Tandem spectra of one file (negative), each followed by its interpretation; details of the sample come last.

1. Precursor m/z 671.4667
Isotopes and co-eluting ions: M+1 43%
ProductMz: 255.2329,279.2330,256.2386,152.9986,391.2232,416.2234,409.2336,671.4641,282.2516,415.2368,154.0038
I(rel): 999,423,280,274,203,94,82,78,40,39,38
annotation: C16H31O2-,C18H31O2-,-,-,C19H36O6P-,-,C19H38O7P-,C37H68O8P- (precursor),-,-,-
Annotation: Ion formula C37H68O8P-; adduct and structure open. Class: Glycerophospholipids. A better scan would help confirm this. tR 295 s. CE 20.

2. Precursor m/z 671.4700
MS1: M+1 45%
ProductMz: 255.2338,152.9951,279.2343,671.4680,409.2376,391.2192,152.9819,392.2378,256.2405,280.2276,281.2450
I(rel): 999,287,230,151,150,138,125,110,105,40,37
annotation: C16H31O2-,C3H6O5P-,C18H31O2-,C37H68O8P- (precursor),C19H38O7P-,-,-,-,-,-,-
Annotation: A weak lead: PA 34:2, C37H69O8P, [M-H]-. tR 298 s. CE 20.

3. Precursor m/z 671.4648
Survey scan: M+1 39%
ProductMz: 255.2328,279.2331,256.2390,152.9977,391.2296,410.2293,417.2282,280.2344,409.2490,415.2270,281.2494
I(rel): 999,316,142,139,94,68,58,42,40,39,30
annotation: C16H31O2-,C18H31O2-,-,-,-,-,-,-,C23H38O4P-,-,-
Annotation: A weak lead: PA 34:2, C37H69O8P, [M-H]-. A better scan would help confirm this. tR 297 s. CE 20.

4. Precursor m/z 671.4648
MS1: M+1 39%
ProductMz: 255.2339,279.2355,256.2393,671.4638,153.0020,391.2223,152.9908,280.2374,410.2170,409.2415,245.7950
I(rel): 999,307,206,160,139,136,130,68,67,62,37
annotation: C16H31O2-,-,-,C37H68O8P- (precursor),-,-,-,-,-,-,-
Annotation: A weak lead: PA 34:2, C37H69O8P, [M-H]-. A better scan would help confirm this. tR 297 s. CE 20.

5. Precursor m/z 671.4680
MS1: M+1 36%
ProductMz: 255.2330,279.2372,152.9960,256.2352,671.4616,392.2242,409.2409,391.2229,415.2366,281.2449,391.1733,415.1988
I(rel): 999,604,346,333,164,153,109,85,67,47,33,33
annotation: C16H31O2-,-,C3H6O5P-,-,C37H68O8P- (precursor),-,-,-,-,-,-,-
Annotation: A weak lead: PA 34:2, C37H69O8P, [M-H]-. A better scan would help confirm this. tR 294 s. CE 20.

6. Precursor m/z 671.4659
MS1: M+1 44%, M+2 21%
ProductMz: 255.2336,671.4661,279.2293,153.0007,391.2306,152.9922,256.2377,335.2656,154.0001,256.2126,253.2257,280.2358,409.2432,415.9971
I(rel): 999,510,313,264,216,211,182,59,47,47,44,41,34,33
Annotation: Ion formula C37H68O8P-; adduct and structure open. A better scan would help confirm this. tR 299 s. CE 20.

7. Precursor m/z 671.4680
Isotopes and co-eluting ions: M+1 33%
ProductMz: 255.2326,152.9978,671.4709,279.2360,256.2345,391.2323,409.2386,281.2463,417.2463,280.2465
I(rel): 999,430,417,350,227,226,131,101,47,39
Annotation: Ion formula C37H68O8P-; adduct and structure open. A better scan would help confirm this. tR 300 s. CE 20.

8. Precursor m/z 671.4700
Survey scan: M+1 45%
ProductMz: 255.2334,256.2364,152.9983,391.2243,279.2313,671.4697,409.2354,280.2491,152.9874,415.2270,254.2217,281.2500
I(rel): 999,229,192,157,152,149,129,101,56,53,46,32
annotation: C16H31O2-,-,-,C19H36O6P-,C18H31O2-,C37H68O8P- (precursor),C19H38O7P-,-,-,C21H36O6P-,-,-
Annotation: A weak lead: PA 34:2, C37H69O8P, [M-H]-. tR 298 s. CE 20.

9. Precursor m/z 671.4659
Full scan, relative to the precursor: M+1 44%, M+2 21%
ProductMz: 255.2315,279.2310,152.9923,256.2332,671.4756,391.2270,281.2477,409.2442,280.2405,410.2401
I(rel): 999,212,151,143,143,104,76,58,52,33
annotation: C16H31O2-,-,-,-,-,C19H36O6P-,C18H33O2-,-,-,-
Annotation: A weak lead: PA 34:2, C37H69O8P, [M-H]-. tR 299 s. CE 20.

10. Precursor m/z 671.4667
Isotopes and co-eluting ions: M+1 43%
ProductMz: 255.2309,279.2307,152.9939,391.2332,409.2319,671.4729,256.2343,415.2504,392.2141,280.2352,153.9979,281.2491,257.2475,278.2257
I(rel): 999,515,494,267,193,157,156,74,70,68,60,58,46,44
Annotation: Ion formula C37H68O8P-; adduct and structure open. A better scan would help confirm this. tR 295 s. CE 20.

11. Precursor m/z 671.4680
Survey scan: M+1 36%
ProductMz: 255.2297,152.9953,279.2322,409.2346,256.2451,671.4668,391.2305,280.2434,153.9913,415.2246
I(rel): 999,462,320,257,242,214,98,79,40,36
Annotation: Ion formula C37H68O8P-; adduct and structure open. A better scan would help confirm this. tR 294 s. CE 20.

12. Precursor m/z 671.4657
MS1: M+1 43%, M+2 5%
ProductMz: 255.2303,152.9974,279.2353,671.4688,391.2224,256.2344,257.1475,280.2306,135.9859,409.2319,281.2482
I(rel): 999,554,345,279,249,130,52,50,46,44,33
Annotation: Ion formula C37H68O8P-; adduct and structure open. A better scan would help confirm this. Some main peaks are unassigned, so the spectrum may be mixed. tR 296 s. CE 20.

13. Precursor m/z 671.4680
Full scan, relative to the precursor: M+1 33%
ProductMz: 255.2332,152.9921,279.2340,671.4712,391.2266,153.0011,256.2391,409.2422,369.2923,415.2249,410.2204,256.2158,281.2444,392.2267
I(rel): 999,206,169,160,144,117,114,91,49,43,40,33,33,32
annotation: C16H31O2-,-,C18H31O2-,C37H68O8P- (precursor),C19H36O6P-,-,-,-,-,C21H36O6P-,-,-,-,-
Annotation: C37H68O8P-; most likely C37H69O8P as [M-H]-. No structure assigned. Class: Glycerophospholipids. A better scan would help confirm this. tR 300 s. CE 20.

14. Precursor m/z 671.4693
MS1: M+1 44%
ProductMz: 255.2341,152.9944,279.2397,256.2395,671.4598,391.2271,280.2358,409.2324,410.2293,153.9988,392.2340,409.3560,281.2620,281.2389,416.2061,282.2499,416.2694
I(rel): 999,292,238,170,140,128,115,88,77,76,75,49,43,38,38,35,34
annotation: C16H31O2-,-,-,-,C37H68O8P- (precursor),C19H36O6P-,-,-,-,-,-,-,-,-,-,-,-
Annotation: C37H68O8P-; most likely C37H69O8P as [M-H]-. No structure assigned. Class: Glycerophospholipids. A better scan would help confirm this. tR 293 s. CE 20.

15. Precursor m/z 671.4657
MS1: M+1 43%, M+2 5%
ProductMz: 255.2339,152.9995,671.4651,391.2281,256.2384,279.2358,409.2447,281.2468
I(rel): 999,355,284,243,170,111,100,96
annotation: C16H31O2-,-,C37H68O8P- (precursor),-,-,-,-,-
Annotation: A weak lead: PA 34:2, C37H69O8P, [M-H]-. A better scan would help confirm this. tR 296 s. CE 20.

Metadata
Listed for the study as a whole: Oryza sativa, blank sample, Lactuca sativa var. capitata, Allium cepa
Acquired on: Waters Xevo G2 Q-Tof
Run details: tissue: fruit; organism: Lindera praecox
Title: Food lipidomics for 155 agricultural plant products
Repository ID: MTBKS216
